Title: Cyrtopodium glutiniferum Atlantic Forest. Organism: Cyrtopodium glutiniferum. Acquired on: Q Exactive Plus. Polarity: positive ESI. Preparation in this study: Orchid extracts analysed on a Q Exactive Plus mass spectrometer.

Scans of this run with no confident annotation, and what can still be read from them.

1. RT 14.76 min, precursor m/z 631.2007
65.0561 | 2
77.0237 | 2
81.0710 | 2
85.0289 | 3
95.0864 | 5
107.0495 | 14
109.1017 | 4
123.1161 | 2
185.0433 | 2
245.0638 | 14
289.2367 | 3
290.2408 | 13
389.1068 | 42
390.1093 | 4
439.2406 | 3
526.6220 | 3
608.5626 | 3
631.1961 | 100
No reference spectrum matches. Formula: undetermined. Low-mass fragments fit 109.1017 C8H13+, 107.0495 C7H7O+, 95.0864 C7H11+, 85.0289 C4H5O2+, 77.0237 C2H5O3+.

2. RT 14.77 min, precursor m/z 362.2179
67.0550 | 55 <C5H7+>
79.0548 | 21 <C6H7+>
81.0706 | 90 <C6H9+>
91.0549 | 20 <C7H7+>
93.0704 | 31 <C7H9+>
95.0496 | 21 <C6H7O+>
95.0863 | 98 <C7H11+>
97.0654 | 21 <C6H9O+>
107.0863 | 24 <C8H11+>
109.0651 | 20 <C7H9O+>
109.1018 | 29 <C8H13+>
119.0863 | 25 <C9H11+>
121.1012 | 28 <C9H13+>
155.1070 | 20 <C9H15O2+>
173.1176 | 48 <C9H17O3+ (loss of C8H15NO4)>
273.1863 | 26
291.1954 | 63
309.2072 | 100
Ion formula probably C17H32NO7+. This spectrum alone may not be enough to confirm it. (p = 0.73)

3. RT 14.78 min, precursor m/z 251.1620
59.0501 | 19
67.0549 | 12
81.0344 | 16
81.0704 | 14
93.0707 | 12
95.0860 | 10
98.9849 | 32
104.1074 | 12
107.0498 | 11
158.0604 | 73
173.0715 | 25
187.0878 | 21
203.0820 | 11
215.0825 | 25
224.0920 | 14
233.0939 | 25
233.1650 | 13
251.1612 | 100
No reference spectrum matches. Formula: undetermined. Low-mass fragments fit 104.1074 C5H14NO+, 95.0860 C7H11+, 81.0704 C6H9+, 67.0549 C5H7+. Commonly read as 104.1074 (choline), though other structures fit.

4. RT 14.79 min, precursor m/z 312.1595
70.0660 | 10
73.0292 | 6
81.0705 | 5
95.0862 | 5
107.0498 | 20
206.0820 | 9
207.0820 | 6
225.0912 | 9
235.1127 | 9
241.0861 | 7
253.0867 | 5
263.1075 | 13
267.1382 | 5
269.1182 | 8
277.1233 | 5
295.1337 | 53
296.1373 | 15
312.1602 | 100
Likely metal adduct ion. (p = 0.54)

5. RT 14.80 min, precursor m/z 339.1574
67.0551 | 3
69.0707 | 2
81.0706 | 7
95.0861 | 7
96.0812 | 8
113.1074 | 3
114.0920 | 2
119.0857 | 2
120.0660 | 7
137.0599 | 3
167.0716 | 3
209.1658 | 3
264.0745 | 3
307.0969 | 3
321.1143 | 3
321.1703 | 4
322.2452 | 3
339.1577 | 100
Ion formula probably C16H28KO5+. Another ion of the same compound would help confirm this.

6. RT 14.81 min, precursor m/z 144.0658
62.9300 | 10
70.0659 | 12 <C4H8N+ (loss of C2H2O3)>
80.0502 | 5 <C5H6N+ (loss of CH2O2 + H2O)>
81.0342 | 5 <C5H5O+ (loss of CH5NO2)>
84.0451 | 14 <C4H6NO+ (loss of C2H4O2)>
85.0291 | 12 <C4H5O2+ (loss of C2H5NO)>
86.0243 | 5 <C3H4NO2+ (loss of C3H6O)>
96.0452 | 11 <C5H6NO+ (loss of CH4O2)>
97.0291 | 5 <C5H5O2+ (loss of CH5NO)>
98.0607 | 41 <C5H8NO+ (loss of CH2O2)>
98.0971 | 20
99.0447 | 7 <C5H7O2+ (loss of CH3NO)>
102.0557 | 5 <C4H8NO2+ (loss of C2H2O)>
114.0556 | 5 <C5H8NO2+ (loss of CH2O)>
117.0702 | 5
121.9667 | 47
126.0554 | 22 <C6H8NO2+ (loss of H2O)>
144.0659 | 100 <precursor>
Composition C6H10NO3+; not identified further. (p = 1.00)

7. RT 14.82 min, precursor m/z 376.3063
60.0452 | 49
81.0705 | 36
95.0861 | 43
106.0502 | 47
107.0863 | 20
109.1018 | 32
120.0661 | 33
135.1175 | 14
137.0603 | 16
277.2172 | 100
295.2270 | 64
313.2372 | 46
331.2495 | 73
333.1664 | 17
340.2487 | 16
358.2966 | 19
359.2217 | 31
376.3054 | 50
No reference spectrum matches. Formula: undetermined. Neutral losses: H2O to 358.2966, C2H7N to 331.2495. Low-mass fragments fit 135.1175 C10H15+, 120.0661 C4H10NO3+, 109.1018 C8H13+, 107.0863 C8H11+, 106.0502 C3H8NO3+, 95.0861 C7H11+, 81.0705 C6H9+, 60.0452 C2H6NO+.

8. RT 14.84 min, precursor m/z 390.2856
57.0709 | 9 <C4H9+>
60.0452 | 5 <C2H6NO+>
71.0864 | 16 <C5H11+>
74.0609 | 9 <C3H8NO+>
81.0705 | 4 <C6H9+>
95.0863 | 6 <C7H11+>
102.0556 | 6 <C4H8NO2+>
106.0506 | 13 <C3H8NO3+>
120.0661 | 16 <C4H10NO3+>
149.0238 | 100 <C8H5O3+>
167.0344 | 14 <C8H7O4+>
291.1967 | 16 <C18H27O3+ (loss of C2H13NO3)>
309.2066 | 16
327.2178 | 14 <C18H31O5+ (loss of C2H9NO)>
345.2281 | 5 <C18H33O6+ (loss of C2H7N)>
354.2647 | 15 <C20H36NO4+ (loss of 2 H2O)>
372.2747 | 4
390.2854 | 12 <precursor>
Ion formula probably C20H40NO6+. Another ion of the same compound would help confirm this. (p = 0.78)

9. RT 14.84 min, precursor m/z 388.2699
81.0707 | 5 <C6H9+>
89.0604 | 19 <C4H9O2+>
107.0497 | 13 <C7H7O+>
109.0651 | 18 <C7H9O+>
113.0599 | 5 <C6H9O2+>
133.0861 | 7 <C6H13O3+>
137.0599 | 5 <C8H9O2+>
167.0707 | 6 <C9H11O3+>
181.0499 | 7 <C9H9O4+>
289.1810 | 8 <C18H25O3+ (loss of C2H13NO3)>
290.1859 | 5
307.1916 | 14 <C18H27O4+ (loss of C2H11NO2)>
325.2021 | 67 <C18H29O5+ (loss of C2H9NO)>
326.2046 | 15
371.1477 | 7
371.2289 | 15
372.2321 | 5
388.2716 | 100 <precursor>
Ion formula probably C20H38NO6+. Another ion of the same compound would help confirm this. (p = 0.88)

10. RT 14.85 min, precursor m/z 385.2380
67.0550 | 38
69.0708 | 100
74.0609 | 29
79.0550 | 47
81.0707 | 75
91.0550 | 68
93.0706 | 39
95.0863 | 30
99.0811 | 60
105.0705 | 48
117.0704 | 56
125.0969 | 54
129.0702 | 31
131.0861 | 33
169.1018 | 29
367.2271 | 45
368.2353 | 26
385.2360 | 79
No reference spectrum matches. Formula: undetermined. Low-mass fragments fit 169.1018 C13H13+, 131.0861 C10H11+, 129.0702 C10H9+, 125.0969 C8H13O+, 117.0704 C9H9+, 105.0705 C8H9+, 99.0811 C6H11O+, 95.0863 C7H11+, 93.0706 C7H9+, 91.0550 C7H7+, 81.0707 C6H9+, 79.0550 C6H7+, 74.0609 C3H8NO+, 67.0550 C5H7+. Commonly read as 91.0550 (benzyl or tropylium), though other structures fit.

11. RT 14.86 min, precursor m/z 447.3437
67.0551 | 22 <C5H7+>
69.0705 | 5 <C5H9+>
81.0705 | 5 <C6H9+>
90.0557 | 95 <C3H8NO2+>
93.0708 | 6 <C7H9+>
95.0860 | 6 <C7H11+>
109.1015 | 22 <C8H13+>
173.1174 | 7 <C9H17O3+>
198.1491 | 4 <C11H20NO2+>
244.1552 | 100 <C12H22NO4+>
245.1586 | 14
277.2172 | 5
284.1885 | 22
348.2532 | 6
366.2663 | 57 <C21H36NO4+ (loss of C2H11NO2)>
367.2682 | 18
384.2775 | 11 <C21H38NO5+ (loss of C2H9NO)>
Ion formula probably C23H47N2O6+. (p = 0.65)

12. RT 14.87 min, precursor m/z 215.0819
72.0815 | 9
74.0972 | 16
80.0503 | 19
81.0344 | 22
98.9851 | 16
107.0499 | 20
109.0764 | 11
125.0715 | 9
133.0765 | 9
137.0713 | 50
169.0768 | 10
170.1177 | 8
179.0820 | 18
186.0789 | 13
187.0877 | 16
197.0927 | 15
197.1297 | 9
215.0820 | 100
Composition C12H11N2O2+; not identified further.

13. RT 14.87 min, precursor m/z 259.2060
60.0452 | 37
67.0551 | 40 <C5H7+ (loss of C13H20O)>
81.0342 | 30 <C5H5O+ (loss of C13H22)>
95.0860 | 27 <C7H11+ (loss of C11H16O)>
105.0702 | 29 <C8H9+ (loss of C10H18O)>
106.0506 | 100
107.0861 | 21 <C8H11+ (loss of C10H16O)>
108.0449 | 35
109.1018 | 40 <C8H13+ (loss of C10H14O)>
119.0860 | 14 <C9H11+ (loss of C9H16O)>
125.0713 | 28
133.1015 | 22 <C10H13+ (loss of C8H14O)>
145.1018 | 31 <C11H13+ (loss of C7H14O)>
159.1172 | 27 <C12H15+ (loss of C6H12O)>
201.1645 | 30 <C15H21+ (loss of C3H6O)>
232.1085 | 35
241.1965 | 21 <C18H25+ (loss of H2O)>
259.2061 | 85 <precursor>
Composition C18H27O+; not identified further. (p = 1.00)

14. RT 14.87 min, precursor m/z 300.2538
69.0706 | 36 <C5H9+>
79.0549 | 52 <C6H7+>
81.0705 | 55 <C6H9+>
89.0606 | 100
91.0548 | 49 <C7H7+>
93.0706 | 45 <C7H9+>
95.0861 | 40 <C7H11+>
97.0659 | 29 <C6H9O+>
105.0701 | 40 <C8H9+ (loss of C9H25NO3)>
107.0862 | 52 <C8H11+ (loss of C9H23NO3)>
109.1016 | 42 <C8H13+ (loss of C9H21NO3)>
125.0964 | 53 <C8H13O+ (loss of C9H21NO2)>
133.1014 | 57 <C10H13+ (loss of C7H21NO3)>
247.1707 | 23
265.1816 | 66
283.1768 | 60
283.1896 | 50
300.2545 | 47 <precursor>
Ion C17H34NO3+, likely [M+H]+ of C17H33NO3; structure open. (p = 0.82)

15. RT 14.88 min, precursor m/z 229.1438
67.0551 | 41 <C5H7+ (loss of C7H14O4)>
81.0341 | 15 <C5H5O+ (loss of C7H16O3)>
81.0707 | 45 <C6H9+ (loss of C6H12O4)>
86.0607 | 21
95.0861 | 16 <C7H11+ (loss of C5H10O4)>
98.0608 | 68
109.1018 | 17 <C8H13+ (loss of C4H8O4)>
119.0862 | 18 <C9H11+ (loss of C3H10O4)>
121.1020 | 31 <C9H13+ (loss of C3H8O4)>
123.1175 | 100 <C9H15+ (loss of C3H6O4)>
147.1172 | 28 <C11H15+ (loss of CH6O4)>
151.0868 | 25
165.1279 | 15 <C11H17O+ (loss of CH2O2 + H2O)>
194.0815 | 20
212.0902 | 15
212.1077 | 66
212.1287 | 15
229.1439 | 93 <precursor>
Ion C12H21O4+, likely [M+H]+ of C12H20O4; structure open. (p = 0.77)

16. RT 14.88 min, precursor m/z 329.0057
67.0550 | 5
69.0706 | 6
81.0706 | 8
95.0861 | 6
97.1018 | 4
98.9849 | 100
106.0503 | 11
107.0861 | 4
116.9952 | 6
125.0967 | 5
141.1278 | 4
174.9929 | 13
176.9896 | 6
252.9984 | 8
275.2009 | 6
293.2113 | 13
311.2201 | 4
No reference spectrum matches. Formula: undetermined. Low-mass fragments fit 106.0503 C3H8NO3+, 95.0861 C7H11+, 81.0706 C6H9+, 69.0706 C5H9+.

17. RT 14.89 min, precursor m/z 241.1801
55.0550 | 29 <C4H7+ (loss of C10H18O3)>
67.0550 | 52 <C5H7+ (loss of C9H18O3)>
69.0707 | 77 <C5H9+ (loss of C9H16O3)>
79.0549 | 29 <C6H7+ (loss of C8H18O3)>
81.0342 | 67 <C5H5O+ (loss of C9H20O2)>
81.0708 | 66 <C6H9+ (loss of C8H16O3)>
85.0655 | 31 <C5H9O+ (loss of C9H16O2)>
93.0371 | 31
93.0707 | 46 <C7H9+ (loss of C7H16O3)>
95.0863 | 57 <C7H11+ (loss of C7H14O3)>
96.0813 | 30
97.0654 | 30 <C6H9O+ (loss of C8H16O2)>
97.1020 | 52 <C7H13+ (loss of C7H12O3)>
107.0862 | 43 <C8H11+ (loss of C6H14O3)>
109.1016 | 31 <C8H13+ (loss of C6H12O3)>
121.1018 | 48 <C9H13+ (loss of C5H12O3)>
125.0971 | 37 <C8H13O+ (loss of C6H12O2)>
223.1692 | 100
Composition C14H25O3+; not identified further. (p = 0.99)

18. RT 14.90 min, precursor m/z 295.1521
67.0551 | 10 <C5H7+>
69.0707 | 17 <C5H9+>
79.0550 | 7 <C6H7+>
81.0707 | 17 <C6H9+>
91.0550 | 5 <C7H7+>
93.0706 | 13 <C7H9+>
95.0863 | 15 <C7H11+>
97.0656 | 5 <C6H9O+ (loss of C8H15NaO4)>
107.0862 | 9 <C8H11+ (loss of C6H13NaO5)>
109.1018 | 8 <C8H13+ (loss of C6H11NaO5)>
119.0860 | 6 <C9H11+ (loss of C5H13NaO5)>
121.1017 | 8 <C9H13+ (loss of C5H11NaO5)>
135.1173 | 6 <C10H15+ (loss of C4H9NaO5)>
184.0194 | 6
259.2062 | 5
277.2169 | 24
278.2209 | 4
295.1531 | 100 <precursor>
Ion formula probably C14H24NaO5+. (p = 0.52)

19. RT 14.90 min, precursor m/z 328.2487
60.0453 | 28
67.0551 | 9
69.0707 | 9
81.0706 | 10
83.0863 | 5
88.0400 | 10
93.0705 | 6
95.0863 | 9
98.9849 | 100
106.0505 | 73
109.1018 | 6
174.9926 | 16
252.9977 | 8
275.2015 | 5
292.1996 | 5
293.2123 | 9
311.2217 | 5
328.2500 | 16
Ion C18H34NO4+, likely [M+H]+ of C18H33NO4; structure open.

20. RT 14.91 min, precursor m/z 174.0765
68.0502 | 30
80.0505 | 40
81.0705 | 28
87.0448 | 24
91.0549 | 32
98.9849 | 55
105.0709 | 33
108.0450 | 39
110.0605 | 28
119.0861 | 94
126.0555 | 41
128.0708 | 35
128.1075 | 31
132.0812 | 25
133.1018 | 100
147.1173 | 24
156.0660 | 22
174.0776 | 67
Ion formula probably C7H12NO4+.

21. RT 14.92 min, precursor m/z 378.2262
60.0452 | 19 <C2H6NO+>
67.0549 | 5 <C5H7+>
81.0706 | 16 <C6H9+>
93.0705 | 6 <C7H9+>
105.0706 | 6 <C8H9+>
106.0504 | 15 <C3H8NO3+>
107.0862 | 5 <C8H11+>
109.1015 | 6 <C8H13+>
119.0860 | 8 <C9H11+>
137.0598 | 19 <C8H9O2+>
147.0815 | 6 <C10H11O+>
194.1178 | 6 <C11H16NO2+ (loss of C8H17NaO3)>
212.1288 | 8 <C11H18NO3+ (loss of C8H15NaO2)>
258.1328 | 8 <C10H21NNaO5+ (loss of C9H12)>
273.1855 | 8 <C18H25O2+ (loss of CH8NNaO3)>
279.1567 | 12
360.2183 | 11
378.2269 | 100 <precursor>
Ion formula probably C19H33NNaO5+. Another ion of the same compound would help confirm this. (p = 0.57)

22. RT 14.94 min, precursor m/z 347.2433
55.0551 | 18 <C4H7+>
67.0552 | 21 <C5H7+>
69.0706 | 25 <C5H9+>
81.0706 | 22 <C6H9+>
83.0862 | 50 <C6H11+>
93.0705 | 30 <C7H9+>
95.0500 | 24 <C6H7O+>
95.0862 | 18 <C7H11+>
107.0861 | 18 <C8H11+>
109.1017 | 20 <C8H13+>
121.1015 | 20 <C9H13+>
125.0968 | 26 <C8H13O+>
211.1333 | 20
223.1338 | 19
275.2010 | 24
293.2115 | 100
294.2148 | 30
311.2215 | 31
Ion C18H35O6+, likely [M+H]+ of C18H34O6; structure open. (p = 0.73).
Ranked candidates for C18H34O6 [M+H]+: 37% Phloionic acid, O=C(O)CCCCCCCC(O)C(O)CCCCCCCC(=O)O | 63% none of these

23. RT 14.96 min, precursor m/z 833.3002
175.0373 | 4 <C8H8NaO3+>
205.0476 | 57 <C9H10NaO4+>
206.0513 | 4
218.0555 | 9 <C10H11NaO4+•>
232.0710 | 8 <C11H13NaO4+•>
409.1292 | 4
415.1378 | 12 <C20H24NaO8+>
416.1415 | 3
423.1456 | 4 <C24H23O7+>
429.1531 | 17 <C21H26NaO8+>
430.1618 | 3
833.3006 | 100 <precursor>
Tentatively COc1cc(C(O)C(CO)Oc2c(OC)cc(C(O)C(CO)Oc3c(OC)cc(C4Oc5c(OC)cc(C=CCO)cc5C4CO)cc3OC)cc2OC)ccc1O or a related isomer (C42H50O16, [M+Na]+). (p = 0.51).
Ranked candidates for C42H50O16 [M+Na]+: 31% COc1cc(C(O)C(CO)Oc2c(OC)cc(C(O)C(CO)Oc3c(OC)cc(C4Oc5c(OC)cc(C=CCO)cc5C4CO)cc3OC)cc2OC)ccc1O | 5% COc1cc(C(O)C(CO)Oc2c(OC)cc(C3OCC4C(c5cc(OC)c(OC(CO)C(O)c6ccc(O)c(OC)c6)c(OC)c5)OCC34)cc2OC)ccc1O | 4% Phyllostadimer A, COc1cc(C(O)C2COC(c3cc(OC)c(O)c(OC)c3)C(C3COC(C(O)c4ccc(O)c(OC)c4)COC3c3cc(OC)c(O)c(OC)c3)CO2)ccc1O | 4% COc1cc(C(O)C(CO)Oc2c(OC)cc(C3OCC4C(c5cc(OC)c(OC(CO)C(O)c6cccc(O)c6OC)c(OC)c5)OCC34)cc2OC)ccc1O | 56% none of these

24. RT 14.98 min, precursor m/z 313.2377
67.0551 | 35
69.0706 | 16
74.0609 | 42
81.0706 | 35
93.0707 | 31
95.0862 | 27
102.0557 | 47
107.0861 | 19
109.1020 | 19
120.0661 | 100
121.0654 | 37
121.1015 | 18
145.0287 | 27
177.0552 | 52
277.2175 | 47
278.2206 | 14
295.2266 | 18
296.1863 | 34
Ion formula probably C18H33O4+.

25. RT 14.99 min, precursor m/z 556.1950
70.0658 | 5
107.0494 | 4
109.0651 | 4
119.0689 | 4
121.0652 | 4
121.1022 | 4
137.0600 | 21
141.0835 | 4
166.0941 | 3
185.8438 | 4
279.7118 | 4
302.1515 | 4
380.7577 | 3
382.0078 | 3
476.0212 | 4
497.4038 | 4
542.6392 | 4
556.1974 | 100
Composition C30H31NNaO8+; not identified further. Another ion of the same compound would help confirm this.
